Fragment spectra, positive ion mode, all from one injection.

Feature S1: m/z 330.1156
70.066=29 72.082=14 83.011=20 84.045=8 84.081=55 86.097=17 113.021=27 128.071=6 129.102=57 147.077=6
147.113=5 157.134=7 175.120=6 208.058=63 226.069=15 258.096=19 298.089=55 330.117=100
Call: Ion formula probably C12H21NNaO8+. Estimated probability 0.86. Observed at 22 s.
Chance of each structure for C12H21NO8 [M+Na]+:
COC1OC(CO)C(O)C(OC(C)C(=O)O)C1NC(C)=O 0.15
not listed 0.85
Annotated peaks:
330.117 = precursor
298.089 = C11H17NNaO7+ (loss of CH4O)
258.096 = C9H17NNaO6+ (loss of C3H4O2)
226.069 = C8H13NNaO5+
208.058 = C8H11NNaO4+
147.077 = C8H12NaO+
128.071 = C6H10NO2+
113.021 = C3H6NaO3+
86.097 = C5H12N+
84.081 = C5H10N+
84.045 = C4H6NO+
83.011 = C2H4NaO2+
72.082 = C4H10N+
70.066 = C4H8N+

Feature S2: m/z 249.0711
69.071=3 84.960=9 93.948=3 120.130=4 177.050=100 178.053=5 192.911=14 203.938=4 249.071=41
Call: Ranked ion formulas (unconfirmed): C8H13N2O7+, score 0.15. Observed at 156 s.

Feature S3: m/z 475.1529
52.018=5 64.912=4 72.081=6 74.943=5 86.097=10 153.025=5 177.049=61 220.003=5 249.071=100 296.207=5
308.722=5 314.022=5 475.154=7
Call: Low-mass fragments fit 86.097 C5H12N+, 72.081 C4H10N+. Observed at 156 s.

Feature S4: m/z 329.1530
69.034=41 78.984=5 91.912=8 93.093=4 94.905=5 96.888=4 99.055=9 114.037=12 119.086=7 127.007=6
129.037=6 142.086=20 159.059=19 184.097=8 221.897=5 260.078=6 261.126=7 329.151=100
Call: Ion formula probably C15H25N2O4S+. Estimated probability 0.65. Observed at 193 s.
Annotated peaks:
329.151 = precursor
261.126 = C11H21N2O3S+ (loss of C4H4O)
184.097 = C9H14NO3+
159.059 = C6H11N2OS+
142.086 = C7H12NO2+
129.037 = C6H9OS+
119.086 = C9H11+
114.037 = C5H8NS+
99.055 = C4H7N2O+
78.984 = CH3O2S+
69.034 = C4H5O+

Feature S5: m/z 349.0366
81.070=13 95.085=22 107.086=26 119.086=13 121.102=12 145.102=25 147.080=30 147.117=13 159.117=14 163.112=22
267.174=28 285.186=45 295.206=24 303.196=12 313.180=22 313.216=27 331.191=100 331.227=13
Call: Ion formula C12H14KN4O4S+; adduct and structure open. Another ion of the same compound would help confirm this. Observed at 220 s.

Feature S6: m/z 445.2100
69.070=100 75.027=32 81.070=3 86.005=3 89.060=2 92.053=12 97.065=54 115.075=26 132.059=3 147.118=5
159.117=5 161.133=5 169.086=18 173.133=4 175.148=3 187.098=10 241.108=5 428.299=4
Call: Ion formula probably C21H33O10+. Estimated probability 0.70. Observed at 285 s.
Annotated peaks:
241.108 = C12H17O5+
187.098 = C9H15O4+
169.086 = C9H13O3+
161.133 = C12H17+
159.117 = C12H15+
147.118 = C11H15+
115.075 = C6H11O2+
97.065 = C6H9O+
69.070 = C5H9+

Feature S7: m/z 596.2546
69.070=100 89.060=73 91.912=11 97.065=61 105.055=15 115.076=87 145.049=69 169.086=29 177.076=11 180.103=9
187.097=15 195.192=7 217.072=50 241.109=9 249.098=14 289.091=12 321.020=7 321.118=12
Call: Ranked ion formulas (unconfirmed): C25H42NO15+, score 0.88. If right, neutral C25H38O15, [M+NH4]+. Assuming C25H42NO15+: peaks explained: 321.118 C13H21O9+, 289.091 C12H17O8+, 249.098 C10H17O7+, 217.072 C9H13O6+, 187.097 C9H15O4+, 180.103 C10H14NO2+, 177.076 C7H13O5+, 169.086 C9H13O3+, 145.049 C6H9O4+, 115.076 C6H11O2+, 105.055 C4H9O3+, 97.065 C6H9O+, 89.060 C4H9O2+, 69.070 C5H9+. Observed at 338 s.

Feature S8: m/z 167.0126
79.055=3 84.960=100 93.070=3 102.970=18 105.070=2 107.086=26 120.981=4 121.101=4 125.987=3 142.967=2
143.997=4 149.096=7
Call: Likely inorganic or metal-containing ion. A better scan would help confirm this. Estimated probability 0.78. Observed at 344 s.

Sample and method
Species: Rattus norvegicus
Mass spectrometer: Q Exactive
Preparation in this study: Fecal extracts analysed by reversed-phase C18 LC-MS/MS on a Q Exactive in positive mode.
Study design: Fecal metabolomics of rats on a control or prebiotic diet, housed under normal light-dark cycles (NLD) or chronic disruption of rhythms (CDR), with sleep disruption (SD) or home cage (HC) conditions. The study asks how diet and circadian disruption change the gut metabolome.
Run details: treatment: control diet; material: feces; setting: normal light-dark cycle
Dataset: ONR Primary - Rat - fecal
